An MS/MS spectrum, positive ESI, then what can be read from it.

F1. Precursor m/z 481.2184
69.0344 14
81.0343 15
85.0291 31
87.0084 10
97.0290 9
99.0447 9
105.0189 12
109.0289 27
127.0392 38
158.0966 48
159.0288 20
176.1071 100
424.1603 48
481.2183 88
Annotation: Ranked ion formulas (unconfirmed): C23H33N2O9+ (91% of fragment height). Assuming C23H33N2O9+: fragments: 424.1603 C20H26NO9+, 176.1071 C11H14NO+, 159.0288 C6H7O5+, 158.0966 C11H12N+, 127.0392 C6H7O3+, 109.0289 C6H5O2+, 105.0189 C3H5O4+, 99.0447 C5H7O2+, 97.0290 C5H5O2+, 87.0084 C3H3O3+, 85.0291 C4H5O2+, 81.0343 C5H5O+, 69.0344 C4H5O+. Energy setting: 27.5.

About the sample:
Species named by the depositors: Selaginella moellendorffii
Instrument: Q Exactive
Title: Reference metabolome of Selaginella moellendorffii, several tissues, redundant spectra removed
